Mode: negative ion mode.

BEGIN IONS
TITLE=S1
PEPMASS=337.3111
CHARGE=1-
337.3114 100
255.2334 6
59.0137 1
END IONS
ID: Fragments: 255.2334 C16H31O2-, 59.0137 C2H3O2-. Ion C22H41O2-, likely [M-H]- of C22H42O2; structure open. Confidence 0.84. tR 778 s. Energy setting: 30.

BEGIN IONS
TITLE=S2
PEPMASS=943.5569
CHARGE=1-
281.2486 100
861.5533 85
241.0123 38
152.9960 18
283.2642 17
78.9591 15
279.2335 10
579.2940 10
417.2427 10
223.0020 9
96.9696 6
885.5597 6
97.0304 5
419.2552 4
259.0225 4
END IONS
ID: A weak lead: PI 37:2, C46H85O13P, [M-H+HCOONa]-. Another ion of the same compound would help confirm this. Confidence 0.60. tR 776 s. Energy setting: 30.

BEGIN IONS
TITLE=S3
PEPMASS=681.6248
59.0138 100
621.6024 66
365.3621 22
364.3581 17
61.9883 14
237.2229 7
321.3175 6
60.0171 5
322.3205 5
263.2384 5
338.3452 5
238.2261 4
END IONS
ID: Ion formula C42H82NO5-; adduct and structure open. The selected precursor is its M+1 isotope peak. Confidence 0.98. tR 883 s. Energy setting: 30.

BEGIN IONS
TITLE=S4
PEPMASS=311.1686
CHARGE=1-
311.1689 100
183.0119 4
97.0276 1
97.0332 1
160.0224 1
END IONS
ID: Tentative composition C17H27O3S-. Confidence 0.64. tR 902 s. Energy setting: 30.
Structure candidates for C17H28O3S [M-H]-, most likely first: 0.23 C11-LAS, CCCCCCC(CCCC)c1ccc(S(=O)(=O)O)cc1 | 0.07 4-undecan-3-ylbenzenesulfonic acid, CCCCCCCCC(CC)c1ccc(S(=O)(=O)O)cc1 | 0.04 4-undecylbenzenesulfonic acid, CCCCCCCCCCCc1ccc(S(=O)(=O)O)cc1 | 0.66 none of these

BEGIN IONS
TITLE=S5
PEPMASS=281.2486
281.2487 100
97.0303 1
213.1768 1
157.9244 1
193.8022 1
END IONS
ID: Tentative composition C18H33O2-. tR 776 s. Energy setting: 30.

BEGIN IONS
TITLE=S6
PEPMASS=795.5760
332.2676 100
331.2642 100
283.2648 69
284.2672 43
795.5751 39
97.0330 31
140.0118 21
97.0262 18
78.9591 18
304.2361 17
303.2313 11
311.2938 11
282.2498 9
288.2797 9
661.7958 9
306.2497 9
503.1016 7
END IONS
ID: Ion formula C45H81NO8P-; adduct and structure open. The selected precursor is its M+1 isotope peak. Confidence 0.98. tR 859 s. Energy setting: 30.

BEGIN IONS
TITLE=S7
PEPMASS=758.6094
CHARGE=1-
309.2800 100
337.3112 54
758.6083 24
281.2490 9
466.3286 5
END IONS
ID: Likely the lipid PE O-38:1 (C43H86NO7P, [M-H]-). Confidence 0.77. tR 888 s. Energy setting: 30.

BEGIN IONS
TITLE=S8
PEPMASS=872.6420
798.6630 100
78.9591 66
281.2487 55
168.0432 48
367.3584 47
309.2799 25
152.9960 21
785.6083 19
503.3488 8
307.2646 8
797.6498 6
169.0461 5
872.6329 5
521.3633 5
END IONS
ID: Fragment formulas: 281.2487 C18H33O2-, 168.0432 C4H11NO4P-, 78.9591 O3P-. Ion formula C48H91NO10P-; adduct and structure open. Confidence 0.97. The spectrum may be mixed. tR 870 s. Energy setting: 30.

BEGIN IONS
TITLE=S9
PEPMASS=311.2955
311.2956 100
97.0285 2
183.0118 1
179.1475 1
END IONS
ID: Tentative composition C20H39O2-. tR 794 s. Energy setting: 30.

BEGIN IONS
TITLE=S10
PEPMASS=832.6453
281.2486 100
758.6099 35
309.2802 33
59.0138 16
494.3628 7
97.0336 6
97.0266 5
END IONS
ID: Fragment formulas: 309.2802 C20H37O2-, 281.2486 C18H33O2-, 59.0138 C2H3O2-. A weak lead: PC O-36:1, C44H88NO7P, [M+CH3COO]-. Confidence 0.54. tR 883 s. Energy setting: 30.

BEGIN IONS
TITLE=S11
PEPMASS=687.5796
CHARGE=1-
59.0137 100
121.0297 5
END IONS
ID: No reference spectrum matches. Tentative formulas, best first: C40H79O8- 0.69. Low-mass fragments fit 59.0137 C2H3O2-. tR 862 s. Energy setting: 30.

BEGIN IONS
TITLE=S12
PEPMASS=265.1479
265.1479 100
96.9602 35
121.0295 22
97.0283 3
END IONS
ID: [M-H]- of C12H26O4S; probably Dodecyl sulfate, CCCCCCCCCCCCOS(=O)(=O)O or a near isomer. Likely class: Organic sulfuric acids and derivatives. Confidence 0.73. tR 911 s. Energy setting: 30.
Structure candidates for C12H26O4S [M-H]-, most likely first: 0.73 Dodecyl sulfate, CCCCCCCCCCCCOS(=O)(=O)O | 0.27 none of these

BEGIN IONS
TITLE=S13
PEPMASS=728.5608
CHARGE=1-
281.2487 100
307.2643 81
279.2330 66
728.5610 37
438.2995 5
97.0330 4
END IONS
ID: Fragment formulas: 438.2995 C21H45NO6P-, 307.2643 C20H35O2-, 281.2487 C18H33O2-, 279.2330 C18H31O2-. Ion C41H79NO7P-, likely [M-H]- of C41H80NO7P; structure open. Confidence 0.94. tR 856 s. Energy setting: 30.

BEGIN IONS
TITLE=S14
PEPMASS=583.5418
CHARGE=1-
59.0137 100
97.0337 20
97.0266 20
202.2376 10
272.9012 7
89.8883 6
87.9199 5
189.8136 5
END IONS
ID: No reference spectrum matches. Tentative formulas, best first: C35H71N2O4- 0.22. Low-mass fragments fit 59.0137 C2H3O2-. tR 849 s. Energy setting: 30.

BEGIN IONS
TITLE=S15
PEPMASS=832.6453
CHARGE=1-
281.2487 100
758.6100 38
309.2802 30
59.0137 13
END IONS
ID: A weak lead: PC O-36:1, C44H88NO7P, [M+CH3COO]-. Confidence 0.54. tR 871 s. Energy setting: 30.

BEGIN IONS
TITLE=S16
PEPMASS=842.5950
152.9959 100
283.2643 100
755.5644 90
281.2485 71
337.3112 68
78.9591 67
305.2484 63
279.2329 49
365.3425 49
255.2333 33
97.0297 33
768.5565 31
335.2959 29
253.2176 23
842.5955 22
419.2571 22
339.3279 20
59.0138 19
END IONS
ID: Fragment formulas: 337.3112 C22H41O2-, 305.2484 C20H33O2-, 283.2643 C18H35O2-, 281.2485 C18H33O2-, 152.9959 C3H6O5P-, 78.9591 O3P-. Tentative composition C46H85NO10P-. Confidence 0.85. tR 831 s. Energy setting: 30.

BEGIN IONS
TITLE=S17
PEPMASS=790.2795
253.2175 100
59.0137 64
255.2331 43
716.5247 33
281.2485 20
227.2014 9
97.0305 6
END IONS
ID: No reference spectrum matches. Formula: undetermined. Low-mass fragments fit 97.0305 C5H5O2-, 59.0137 C2H3O2-. The spectrum may be mixed. tR 808 s. Energy setting: 30.

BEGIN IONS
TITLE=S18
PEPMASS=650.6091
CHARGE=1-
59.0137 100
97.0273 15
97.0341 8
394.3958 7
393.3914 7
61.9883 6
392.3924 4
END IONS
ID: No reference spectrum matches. Tentative formulas, best first: C41H80NO4- 0.83. Low-mass fragments fit 59.0137 C2H3O2-. tR 909 s. Energy setting: 30.

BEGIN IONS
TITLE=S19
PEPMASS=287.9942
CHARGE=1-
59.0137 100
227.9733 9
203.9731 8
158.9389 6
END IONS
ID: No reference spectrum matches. Tentative formulas, best first: C6H11NO8PS- 0.12. Low-mass fragments fit 59.0137 C2H3O2-. tR 908 s. Energy setting: 30.

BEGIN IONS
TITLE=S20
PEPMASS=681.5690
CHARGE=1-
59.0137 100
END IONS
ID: Tentative composition C41H77O7-. Confidence 0.88. tR 898 s. Energy setting: 30.

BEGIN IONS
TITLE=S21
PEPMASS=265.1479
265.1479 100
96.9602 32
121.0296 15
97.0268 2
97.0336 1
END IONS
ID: [M-H]- of C12H26O4S; probably Dodecyl sulfate, CCCCCCCCCCCCOS(=O)(=O)O or a near isomer. Confidence 0.73. tR 900 s. Energy setting: 30.
Structure candidates for C12H26O4S [M-H]-, most likely first: 0.73 Dodecyl sulfate, CCCCCCCCCCCCOS(=O)(=O)O | 0.27 none of these

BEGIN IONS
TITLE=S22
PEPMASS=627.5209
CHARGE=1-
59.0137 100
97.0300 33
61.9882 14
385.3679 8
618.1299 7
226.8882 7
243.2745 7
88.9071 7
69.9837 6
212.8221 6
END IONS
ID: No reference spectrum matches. Formula: undetermined. Low-mass fragments fit 97.0300 C5H5O2-, 59.0137 C2H3O2-. tR 879 s. Energy setting: 30.

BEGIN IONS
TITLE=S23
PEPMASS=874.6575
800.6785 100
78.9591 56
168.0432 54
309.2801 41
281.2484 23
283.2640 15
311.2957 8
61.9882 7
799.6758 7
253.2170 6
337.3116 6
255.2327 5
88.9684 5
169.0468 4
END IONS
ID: Fragment formulas: 309.2801 C20H37O2-, 281.2484 C18H33O2-, 168.0432 C4H11NO4P-, 78.9591 O3P-. Tentative composition C48H93NO10P-. Confidence 0.77. The spectrum may be mixed. tR 881 s. Energy setting: 30.

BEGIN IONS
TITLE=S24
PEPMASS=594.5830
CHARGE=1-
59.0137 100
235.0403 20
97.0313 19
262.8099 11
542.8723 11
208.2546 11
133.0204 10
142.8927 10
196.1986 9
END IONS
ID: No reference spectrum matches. Tentative formulas, best first: C38H76NO3- 0.48. Low-mass fragments fit 59.0137 C2H3O2-. tR 906 s. Energy setting: 30.

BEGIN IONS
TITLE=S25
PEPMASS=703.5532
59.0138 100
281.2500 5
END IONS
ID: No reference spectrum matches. Tentative formulas, best first: C38H75N2O9- 0.10. Low-mass fragments fit 59.0138 C2H3O2-. tR 874 s. Energy setting: 30.

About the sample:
Sample origin: Mus musculus
Instrument: Thermo Q Exactive Plus Orbitrap
Strain: N2A Piezo1 knockout cell line
Method: negative ionization, reversed phase lipidomics
Time: 48 hours after transfection
Material: Neuro2A cells
Run details: chromatography: Reversed phase; Agilent InfinityLab Poroshell 120 EC-C18 (100 x 3mm,2.7um)
Study: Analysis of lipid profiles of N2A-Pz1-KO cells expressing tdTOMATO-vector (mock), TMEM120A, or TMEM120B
